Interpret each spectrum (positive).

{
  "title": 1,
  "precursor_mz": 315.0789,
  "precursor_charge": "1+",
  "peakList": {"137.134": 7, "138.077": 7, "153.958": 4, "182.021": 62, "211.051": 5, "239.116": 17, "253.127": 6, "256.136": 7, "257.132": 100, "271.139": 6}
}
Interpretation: Composition C10H16N2NaO8+; not identified further. A better scan would help confirm this. Much of the strong signal is not assigned to this ion. RT = 141 s

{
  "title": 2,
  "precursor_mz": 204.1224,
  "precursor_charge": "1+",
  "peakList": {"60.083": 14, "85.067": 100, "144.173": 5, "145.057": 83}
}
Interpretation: Composition C9H18NO4+; not identified further. A better scan would help confirm this. Much of the strong signal is not assigned to this ion. RT = 141 s

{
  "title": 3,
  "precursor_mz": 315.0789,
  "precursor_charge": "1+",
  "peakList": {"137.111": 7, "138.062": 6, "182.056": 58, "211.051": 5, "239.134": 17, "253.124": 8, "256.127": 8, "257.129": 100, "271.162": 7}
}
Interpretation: Composition C10H16N2NaO8+; not identified further. A better scan would help confirm this. Much of the strong signal is not assigned to this ion. RT = 142 s

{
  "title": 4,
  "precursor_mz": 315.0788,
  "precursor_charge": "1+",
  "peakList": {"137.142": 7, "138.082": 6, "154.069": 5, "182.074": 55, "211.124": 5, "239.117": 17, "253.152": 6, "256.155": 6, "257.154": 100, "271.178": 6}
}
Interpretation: Composition C10H16N2NaO8+; not identified further. A better scan would help confirm this. Much of the strong signal is not assigned to this ion. RT = 143 s

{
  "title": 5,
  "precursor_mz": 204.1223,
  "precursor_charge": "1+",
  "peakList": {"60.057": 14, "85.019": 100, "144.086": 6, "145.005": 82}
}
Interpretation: Composition C9H18NO4+; not identified further. A better scan would help confirm this. Much of the strong signal is not assigned to this ion. RT = 143 s

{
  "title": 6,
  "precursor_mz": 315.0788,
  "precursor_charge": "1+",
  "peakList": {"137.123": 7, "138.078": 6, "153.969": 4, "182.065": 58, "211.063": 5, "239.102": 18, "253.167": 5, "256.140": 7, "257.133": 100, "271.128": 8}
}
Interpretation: Composition C10H16N2NaO8+; not identified further. A better scan would help confirm this. Much of the strong signal is not assigned to this ion. RT = 143 s

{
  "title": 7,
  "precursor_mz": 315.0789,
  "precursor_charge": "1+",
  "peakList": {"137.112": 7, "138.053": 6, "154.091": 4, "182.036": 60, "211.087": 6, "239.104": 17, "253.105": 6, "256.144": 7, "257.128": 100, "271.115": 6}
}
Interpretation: Tentative composition C10H16N2NaO8+. A better scan would help confirm this. Much of the strong signal is not assigned to this ion. RT = 144 s

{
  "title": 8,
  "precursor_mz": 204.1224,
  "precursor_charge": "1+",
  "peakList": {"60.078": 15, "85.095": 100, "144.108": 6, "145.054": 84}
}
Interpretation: Composition C9H18NO4+; not identified further. A better scan would help confirm this. Much of the strong signal is not assigned to this ion. RT = 145 s

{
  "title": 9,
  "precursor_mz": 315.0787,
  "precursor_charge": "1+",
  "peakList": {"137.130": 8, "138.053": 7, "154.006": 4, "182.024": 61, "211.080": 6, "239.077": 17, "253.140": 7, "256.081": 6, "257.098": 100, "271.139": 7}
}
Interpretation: Composition C10H16N2NaO8+; not identified further. A better scan would help confirm this. Much of the strong signal is not assigned to this ion. RT = 145 s

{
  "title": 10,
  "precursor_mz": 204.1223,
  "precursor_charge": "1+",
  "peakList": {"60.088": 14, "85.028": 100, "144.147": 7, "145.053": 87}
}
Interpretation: Tentatively Acetylcarnitine, CC(=O)OC(CC(=O)O)C[N+](C)(C)C (C9H18NO4, [M]+). Much of the strong signal is not assigned to this ion. RT = 145 s

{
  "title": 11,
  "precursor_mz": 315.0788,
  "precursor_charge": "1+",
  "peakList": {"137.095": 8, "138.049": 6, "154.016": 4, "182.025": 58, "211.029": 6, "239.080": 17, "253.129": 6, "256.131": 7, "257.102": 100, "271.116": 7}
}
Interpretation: Tentative composition C10H16N2NaO8+. A better scan would help confirm this. Much of the strong signal is not assigned to this ion. RT = 146 s

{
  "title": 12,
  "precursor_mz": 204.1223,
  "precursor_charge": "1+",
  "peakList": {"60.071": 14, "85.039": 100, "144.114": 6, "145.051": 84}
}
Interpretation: Composition C9H18NO4+; not identified further. A better scan would help confirm this. Much of the strong signal is not assigned to this ion. RT = 146 s

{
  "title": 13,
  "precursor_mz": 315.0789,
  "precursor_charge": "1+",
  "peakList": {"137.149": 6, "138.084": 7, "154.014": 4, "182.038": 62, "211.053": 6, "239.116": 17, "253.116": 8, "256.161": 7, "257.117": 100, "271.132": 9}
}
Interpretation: Tentative composition C10H16N2NaO8+. A better scan would help confirm this. Much of the strong signal is not assigned to this ion. RT = 147 s

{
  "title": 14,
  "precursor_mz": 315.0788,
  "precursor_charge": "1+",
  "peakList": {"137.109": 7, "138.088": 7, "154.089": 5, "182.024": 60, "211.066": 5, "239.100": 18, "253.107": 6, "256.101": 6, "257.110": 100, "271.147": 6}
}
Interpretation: Composition C10H16N2NaO8+; not identified further. A better scan would help confirm this. Much of the strong signal is not assigned to this ion. RT = 148 s

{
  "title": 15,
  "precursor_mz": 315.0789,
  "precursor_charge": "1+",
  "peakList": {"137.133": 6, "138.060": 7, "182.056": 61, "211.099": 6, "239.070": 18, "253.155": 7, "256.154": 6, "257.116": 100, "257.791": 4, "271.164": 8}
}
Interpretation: Tentative composition C10H16N2NaO8+. A better scan would help confirm this. Much of the strong signal is not assigned to this ion. RT = 149 s

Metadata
Species: Homo sapiens
MS platform: LTQ Orbitrap Velos (Thermo Scientific)
Material: maternal plasma
Dataset: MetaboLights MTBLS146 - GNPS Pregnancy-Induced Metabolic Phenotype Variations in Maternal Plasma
Tags: Homo sapiens
MassIVE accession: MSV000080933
